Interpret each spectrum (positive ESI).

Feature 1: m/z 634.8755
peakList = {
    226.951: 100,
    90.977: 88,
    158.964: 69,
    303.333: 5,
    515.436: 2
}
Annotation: Reads as inorganic or metal-containing ion. (p = 0.80). Eluted at 8.0 min.

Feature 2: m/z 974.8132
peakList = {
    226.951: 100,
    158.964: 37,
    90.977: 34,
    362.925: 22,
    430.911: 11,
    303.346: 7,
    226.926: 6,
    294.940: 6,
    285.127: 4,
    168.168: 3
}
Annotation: Reads as salt cluster ion (C14H10O24F6Na13+). (p = 0.88). Eluted at 8.0 min.

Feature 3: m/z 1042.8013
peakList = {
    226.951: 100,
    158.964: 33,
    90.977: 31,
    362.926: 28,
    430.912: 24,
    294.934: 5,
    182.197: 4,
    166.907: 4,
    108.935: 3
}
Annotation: Reads as salt cluster ion (C15H11O26F6Na14+). (p = 0.90). Eluted at 7.9 min.

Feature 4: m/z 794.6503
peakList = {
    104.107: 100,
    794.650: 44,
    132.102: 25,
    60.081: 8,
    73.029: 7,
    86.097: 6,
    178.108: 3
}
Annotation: Main product ions: 132.102 C6H14NO2+, 104.107 C5H14NO+, 60.081 C3H10N+. Ion formula probably C47H88NO8+. (p = 0.67). Eluted at 8.0 min.

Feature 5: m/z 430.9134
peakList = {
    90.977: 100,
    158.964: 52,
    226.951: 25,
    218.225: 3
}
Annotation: Reads as salt cluster ion (C6H6O12Na7+). (p = 0.84). Eluted at 8.0 min.

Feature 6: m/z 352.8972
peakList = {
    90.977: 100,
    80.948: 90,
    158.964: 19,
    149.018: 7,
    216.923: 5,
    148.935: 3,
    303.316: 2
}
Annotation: Reads as inorganic or metal-containing ion. (p = 0.80). Eluted at 8.0 min.

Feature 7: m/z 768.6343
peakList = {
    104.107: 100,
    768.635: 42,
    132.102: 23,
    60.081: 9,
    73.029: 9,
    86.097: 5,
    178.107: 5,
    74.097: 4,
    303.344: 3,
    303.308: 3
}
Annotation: Fragments: 132.102 C6H14NO2+, 104.107 C5H14NO+, 60.081 C3H10N+. Ion formula probably C45H86NO8+. Eluted at 7.9 min.

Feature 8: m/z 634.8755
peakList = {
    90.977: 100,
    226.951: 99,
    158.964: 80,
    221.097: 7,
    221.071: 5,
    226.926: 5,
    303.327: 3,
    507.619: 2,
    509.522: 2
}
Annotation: Reads as inorganic or metal-containing ion. (p = 0.80). Eluted at 7.9 min.

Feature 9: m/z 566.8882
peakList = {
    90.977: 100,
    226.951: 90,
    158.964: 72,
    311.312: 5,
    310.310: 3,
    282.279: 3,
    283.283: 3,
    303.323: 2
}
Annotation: Reads as inorganic or metal-containing ion. (p = 0.80). Eluted at 8.0 min.

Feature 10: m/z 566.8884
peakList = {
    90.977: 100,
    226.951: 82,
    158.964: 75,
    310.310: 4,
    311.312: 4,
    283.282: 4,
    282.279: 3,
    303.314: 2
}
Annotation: Reads as inorganic or metal-containing ion. (p = 0.80). Eluted at 7.9 min.

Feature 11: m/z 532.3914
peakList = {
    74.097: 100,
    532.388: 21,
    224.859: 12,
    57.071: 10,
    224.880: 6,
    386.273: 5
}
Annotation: Ion formula probably C32H55NO3P+. This scan alone may not settle the call. (p = 0.80). Eluted at 7.9 min.

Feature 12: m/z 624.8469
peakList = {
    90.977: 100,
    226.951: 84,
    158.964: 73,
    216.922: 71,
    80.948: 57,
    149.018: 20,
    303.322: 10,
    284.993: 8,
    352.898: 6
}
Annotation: Reads as inorganic or metal-containing ion. (p = 0.80). Eluted at 7.9 min.

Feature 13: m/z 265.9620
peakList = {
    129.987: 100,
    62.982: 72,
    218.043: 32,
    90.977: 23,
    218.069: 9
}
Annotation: Reads as inorganic or metal-containing ion. (p = 0.80). Eluted at 7.9 min.

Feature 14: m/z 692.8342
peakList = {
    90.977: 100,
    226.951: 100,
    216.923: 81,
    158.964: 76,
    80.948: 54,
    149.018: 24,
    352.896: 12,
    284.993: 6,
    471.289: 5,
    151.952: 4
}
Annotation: Reads as inorganic or metal-containing ion. (p = 0.80). Eluted at 8.0 min.

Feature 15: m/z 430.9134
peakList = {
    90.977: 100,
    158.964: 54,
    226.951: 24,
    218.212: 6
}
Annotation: Reads as salt cluster ion (C6H6O12Na7+). (p = 0.84). Eluted at 7.9 min.

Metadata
Species: Escherichia coli
Acquired on: Q Exactive HF
Study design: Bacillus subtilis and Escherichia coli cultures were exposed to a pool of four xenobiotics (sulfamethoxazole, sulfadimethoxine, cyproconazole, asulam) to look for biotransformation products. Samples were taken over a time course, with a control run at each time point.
Preparation in this study: Bacterial cultures with pooled xenobiotics sampled at several time points; LC-MS/MS on a Q Exactive HF.
This injection: time: time point 0; method: Q Exactive HF
Project: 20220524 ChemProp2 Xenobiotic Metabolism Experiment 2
